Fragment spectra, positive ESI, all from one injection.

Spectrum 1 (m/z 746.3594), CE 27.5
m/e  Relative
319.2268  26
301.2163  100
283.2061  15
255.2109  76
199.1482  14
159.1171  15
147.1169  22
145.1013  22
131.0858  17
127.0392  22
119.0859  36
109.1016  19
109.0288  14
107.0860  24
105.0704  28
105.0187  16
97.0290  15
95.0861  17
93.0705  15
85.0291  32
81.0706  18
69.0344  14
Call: Likely formula C35H52O16 ([M+NH4]+, ion C35H56NO16+).
Assigned peaks: 69.0344 C4H5O+; 81.0706 C6H9+; 85.0291 C4H5O2+; 93.0705 C7H9+; 95.0861 C7H11+; 97.0290 C5H5O2+; 105.0187 C3H5O4+; 105.0704 C8H9+; 107.0860 C8H11+; 109.0288 C6H5O2+; 109.1016 C8H13+; 119.0859 C9H11+; 127.0392 C6H7O3+; 131.0858 C10H11+; 145.1013 C11H13+; 147.1169 C11H15+; 159.1171 C12H15+; 199.1482 C15H19+; 255.2109 C19H27+; 283.2061 C20H27O+; 301.2163 C20H29O2+; 319.2268 C20H31O3+

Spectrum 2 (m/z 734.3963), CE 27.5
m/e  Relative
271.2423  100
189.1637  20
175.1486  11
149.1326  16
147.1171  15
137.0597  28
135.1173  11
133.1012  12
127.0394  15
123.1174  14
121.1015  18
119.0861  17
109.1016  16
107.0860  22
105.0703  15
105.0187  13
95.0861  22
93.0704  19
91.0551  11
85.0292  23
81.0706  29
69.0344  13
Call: Tentatively Lyciumoside IX, C=CC(C)(CCC=C(C)CCC=C(C)CCC=C(C)COC1OC(CO)C(O)C(O)C1O)OC1OC(COC(=O)CC(=O)O)C(O)C(O)C1O or a related isomer (C35H56O15, [M+NH4]+).
Candidates for C35H56O15 [M+NH4]+, with the chance of each: Lyciumoside IX, C=CC(C)(CCC=C(C)CCC=C(C)CCC=C(C)COC1OC(CO)C(O)C(O)C1O)OC1OC(COC(=O)CC(=O)O)C(O)C(O)C1O, p=0.11; other, p=0.89
Assigned peaks: 69.0344 C4H5O+; 81.0706 C6H9+; 85.0292 C4H5O2+; 91.0551 C7H7+; 93.0704 C7H9+; 95.0861 C7H11+; 105.0187 C3H5O4+; 105.0703 C8H9+; 107.0860 C8H11+; 109.1016 C8H13+; 119.0861 C9H11+; 121.1015 C9H13+; 123.1174 C9H15+; 127.0394 C6H7O3+; 133.1012 C10H13+; 135.1173 C10H15+; 137.0597 C8H9O2+; 147.1171 C11H15+; 149.1326 C11H17+; 175.1486 C13H19+; 189.1637 C14H21+; 271.2423 C20H31+

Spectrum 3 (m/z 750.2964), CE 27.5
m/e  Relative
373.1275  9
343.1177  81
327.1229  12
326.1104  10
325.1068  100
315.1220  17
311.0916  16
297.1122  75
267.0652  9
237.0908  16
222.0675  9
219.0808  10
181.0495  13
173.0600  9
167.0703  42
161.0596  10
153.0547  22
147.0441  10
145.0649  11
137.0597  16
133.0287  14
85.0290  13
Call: By mass alone: 153.0547 C8H9O3+, 85.0290 C4H5O2+. Ranked ion formulas (unconfirmed): C36H48NO16+ 0.27. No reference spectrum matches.

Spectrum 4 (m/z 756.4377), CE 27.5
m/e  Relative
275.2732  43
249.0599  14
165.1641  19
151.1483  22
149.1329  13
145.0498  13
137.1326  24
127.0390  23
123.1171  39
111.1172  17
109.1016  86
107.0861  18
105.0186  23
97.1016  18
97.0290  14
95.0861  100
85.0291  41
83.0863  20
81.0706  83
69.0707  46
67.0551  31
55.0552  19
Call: Best ion formula, uncertain: C35H66NO16+.
Assigned peaks: 55.0552 C4H7+; 67.0551 C5H7+; 69.0707 C5H9+; 81.0706 C6H9+; 83.0863 C6H11+; 85.0291 C4H5O2+; 95.0861 C7H11+; 97.0290 C5H5O2+; 97.1016 C7H13+; 105.0186 C3H5O4+; 107.0861 C8H11+; 109.1016 C8H13+; 111.1172 C8H15+; 123.1171 C9H15+; 127.0390 C6H7O3+; 137.1326 C10H17+; 145.0498 C6H9O4+; 149.1329 C11H17+; 151.1483 C11H19+; 165.1641 C12H21+; 275.2732 C20H35+

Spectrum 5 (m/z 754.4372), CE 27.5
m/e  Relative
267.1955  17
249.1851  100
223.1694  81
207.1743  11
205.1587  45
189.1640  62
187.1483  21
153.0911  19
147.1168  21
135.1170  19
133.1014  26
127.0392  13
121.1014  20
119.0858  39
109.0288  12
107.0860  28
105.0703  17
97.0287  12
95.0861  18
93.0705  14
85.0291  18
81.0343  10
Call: Best ion formula, uncertain: C39H64NO13+.
Assigned peaks: 81.0343 C5H5O+; 85.0291 C4H5O2+; 93.0705 C7H9+; 95.0861 C7H11+; 97.0287 C5H5O2+; 105.0703 C8H9+; 107.0860 C8H11+; 109.0288 C6H5O2+; 119.0858 C9H11+; 121.1014 C9H13+; 127.0392 C6H7O3+; 133.1014 C10H13+; 135.1170 C10H15+; 147.1168 C11H15+; 153.0911 C9H13O2+; 187.1483 C14H19+; 189.1640 C14H21+; 205.1587 C14H21O+; 207.1743 C14H23O+; 223.1694 C14H23O2+; 249.1851 C16H25O2+; 267.1955 C16H27O3+

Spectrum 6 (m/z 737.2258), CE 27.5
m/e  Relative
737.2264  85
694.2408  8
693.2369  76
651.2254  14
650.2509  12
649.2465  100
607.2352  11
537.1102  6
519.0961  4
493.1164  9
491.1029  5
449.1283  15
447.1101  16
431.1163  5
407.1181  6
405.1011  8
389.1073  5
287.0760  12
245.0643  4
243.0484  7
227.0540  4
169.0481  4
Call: Best ion formula, uncertain: C32H42NaO18+.
Assigned peaks: 243.0484 C8H12NaO7+; 287.0760 C12H15O8+; 389.1073 C14H22NaO11+; 405.1011 C14H22NaO12+; 431.1163 C16H24NaO12+; 449.1283 C16H26NaO13+; 493.1164 C17H26NaO15+; 519.0961 C18H24NaO16+; 537.1102 C20H25O17+; 649.2465 C30H42NaO14+ (C2O4 lost); 651.2254 C29H40NaO15+ (C3H2O3 lost); 693.2369 C31H42NaO16+ (CO2 lost); 737.2264 C32H42NaO18+ precursor

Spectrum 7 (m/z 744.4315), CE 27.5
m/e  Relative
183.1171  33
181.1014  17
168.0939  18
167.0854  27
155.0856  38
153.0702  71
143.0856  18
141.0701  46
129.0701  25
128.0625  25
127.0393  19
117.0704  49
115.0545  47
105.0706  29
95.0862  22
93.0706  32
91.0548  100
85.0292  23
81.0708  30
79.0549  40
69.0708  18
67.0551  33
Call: By mass alone: 155.0856 C12H11+, 143.0856 C11H11+, 141.0701 C11H9+, 129.0701 C10H9+, 127.0393 C6H7O3+, 117.0704 C9H9+, 115.0545 C9H7+, 105.0706 C8H9+, 95.0862 C7H11+, 93.0706 C7H9+, 91.0548 C7H7+, 79.0549 C6H7+. Ranked ion formulas (unconfirmed): C41H62NO11+ 0.38. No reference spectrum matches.

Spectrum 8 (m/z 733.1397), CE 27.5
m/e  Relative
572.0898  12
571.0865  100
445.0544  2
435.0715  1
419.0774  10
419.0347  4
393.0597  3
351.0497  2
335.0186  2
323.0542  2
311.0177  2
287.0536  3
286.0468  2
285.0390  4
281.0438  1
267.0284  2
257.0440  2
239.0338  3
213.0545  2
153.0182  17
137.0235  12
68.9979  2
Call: Likely formula C36H28O17 ([M+H]+, ion C36H29O17+).

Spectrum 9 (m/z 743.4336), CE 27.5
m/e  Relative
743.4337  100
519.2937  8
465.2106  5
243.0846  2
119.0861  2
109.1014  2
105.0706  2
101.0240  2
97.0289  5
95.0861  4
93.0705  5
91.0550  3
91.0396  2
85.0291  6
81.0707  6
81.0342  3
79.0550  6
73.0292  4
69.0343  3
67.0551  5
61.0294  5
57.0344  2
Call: By mass alone: 119.0861 C9H11+, 109.1014 C8H13+, 105.0706 C8H9+, 101.0240 C4H5O3+, 97.0289 C5H5O2+, 95.0861 C7H11+, 93.0705 C7H9+, 91.0396 C3H7O3+, 85.0291 C4H5O2+, 81.0342 C5H5O+. Formula: undetermined. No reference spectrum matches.

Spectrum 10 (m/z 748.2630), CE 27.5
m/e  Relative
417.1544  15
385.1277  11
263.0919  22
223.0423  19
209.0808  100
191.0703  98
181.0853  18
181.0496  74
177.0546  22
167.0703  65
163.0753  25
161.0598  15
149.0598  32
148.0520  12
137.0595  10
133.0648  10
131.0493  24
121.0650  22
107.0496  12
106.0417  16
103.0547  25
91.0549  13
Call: By mass alone: 133.0648 C9H9O+, 121.0650 C8H9O+, 107.0496 C7H7O+, 103.0547 C8H7+, 91.0549 C7H7+. Formula: undetermined. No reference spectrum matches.

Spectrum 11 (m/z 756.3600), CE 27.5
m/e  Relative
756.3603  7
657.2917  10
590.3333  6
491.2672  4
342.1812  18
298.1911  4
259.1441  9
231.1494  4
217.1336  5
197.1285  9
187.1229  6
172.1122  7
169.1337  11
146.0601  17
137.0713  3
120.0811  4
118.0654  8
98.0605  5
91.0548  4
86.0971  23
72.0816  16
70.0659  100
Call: Best ion formula, uncertain: C41H50N5O9+.
Assigned peaks: 70.0659 C4H8N+; 72.0816 C4H10N+; 86.0971 C5H12N+; 98.0605 C5H8NO+; 118.0654 C8H8N+; 146.0601 C9H8NO+; 169.1337 C9H17N2O+; 172.1122 C12H14N+; 187.1229 C12H15N2+; 197.1285 C10H17N2O2+; 217.1336 C13H17N2O+; 231.1494 C14H19N2O+; 259.1441 C15H19N2O2+; 342.1812 C19H24N3O3+; 657.2917 C36H41N4O8+ (C5H9NO lost); 756.3603 C41H50N5O9+ precursor

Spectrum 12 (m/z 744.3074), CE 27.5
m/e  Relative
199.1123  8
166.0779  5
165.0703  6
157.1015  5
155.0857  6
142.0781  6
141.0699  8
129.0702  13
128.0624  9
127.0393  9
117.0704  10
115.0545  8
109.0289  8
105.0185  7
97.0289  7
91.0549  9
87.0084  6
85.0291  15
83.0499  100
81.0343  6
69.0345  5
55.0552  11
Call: Likely formula C34H46O17 ([M+NH4]+, ion C34H50NO17+).
Assigned peaks: 55.0552 C4H7+; 69.0345 C4H5O+; 81.0343 C5H5O+; 83.0499 C5H7O+; 85.0291 C4H5O2+; 87.0084 C3H3O3+; 91.0549 C7H7+; 97.0289 C5H5O2+; 105.0185 C3H5O4+; 109.0289 C6H5O2+; 115.0545 C9H7+; 117.0704 C9H9+; 127.0393 C6H7O3+; 129.0702 C10H9+; 141.0699 C11H9+; 155.0857 C12H11+; 157.1015 C12H13+; 165.0703 C13H9+; 199.1123 C14H15O+

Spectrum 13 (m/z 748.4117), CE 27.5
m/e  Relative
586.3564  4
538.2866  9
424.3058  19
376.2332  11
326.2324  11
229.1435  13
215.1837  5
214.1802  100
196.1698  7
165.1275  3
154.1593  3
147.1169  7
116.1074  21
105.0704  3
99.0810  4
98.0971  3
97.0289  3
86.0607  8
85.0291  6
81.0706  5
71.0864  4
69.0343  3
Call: Precursor loses C12H20O10 to 424.3058. Ranked ion formulas (unconfirmed): C36H62NO15+ 0.61. Assuming C36H62NO15+: peaks explained: 538.2866 C24H44NO12+, 424.3058 C24H42NO5+, 376.2332 C18H34NO7+, 326.2324 C18H32NO4+, 229.1435 C12H21O4+, 214.1802 C12H24NO2+, 196.1698 C12H22NO+, 147.1169 C11H15+, 85.0291 C4H5O2+, 81.0706 C6H9+, 71.0864 C5H11+. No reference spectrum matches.

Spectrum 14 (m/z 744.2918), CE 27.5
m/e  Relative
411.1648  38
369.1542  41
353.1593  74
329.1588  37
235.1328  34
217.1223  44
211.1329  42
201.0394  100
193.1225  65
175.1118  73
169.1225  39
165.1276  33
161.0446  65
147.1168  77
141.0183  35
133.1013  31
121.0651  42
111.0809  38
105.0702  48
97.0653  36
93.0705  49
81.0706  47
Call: Ranked ion formulas (unconfirmed): C30H50NO20+ 0.80. The first would be C30H46O20 as [M+NH4]+. Assuming C30H50NO20+: peaks explained: 411.1648 C20H27O9+, 369.1542 C18H25O8+, 353.1593 C18H25O7+, 235.1328 C14H19O3+, 217.1223 C14H17O2+, 211.1329 C12H19O3+, 201.0394 C8H9O6+, 193.1225 C12H17O2+, 175.1118 C12H15O+, 169.1225 C10H17O2+, 165.1276 C11H17O+, 161.0446 C6H9O5+, 147.1168 C11H15+, 141.0183 C6H5O4+, 133.1013 C10H13+, 121.0651 C8H9O+, 111.0809 C7H11O+, 105.0702 C8H9+, 97.0653 C6H9O+, 93.0705 C7H9+, 81.0706 C6H9+. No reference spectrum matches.

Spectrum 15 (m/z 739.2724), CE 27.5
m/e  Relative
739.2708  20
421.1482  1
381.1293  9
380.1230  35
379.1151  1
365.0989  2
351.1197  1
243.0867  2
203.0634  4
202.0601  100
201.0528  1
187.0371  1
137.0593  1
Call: Best ion formula, uncertain: C40H44NaO12+.
Assigned peaks: 202.0601 C10H11NaO3+•; 380.1230 C20H21NaO6+•; 739.2708 C40H44NaO12+ precursor

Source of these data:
Study organism: Platycodon grandiflorus
Mass spectrometer: Q Exactive
Dataset: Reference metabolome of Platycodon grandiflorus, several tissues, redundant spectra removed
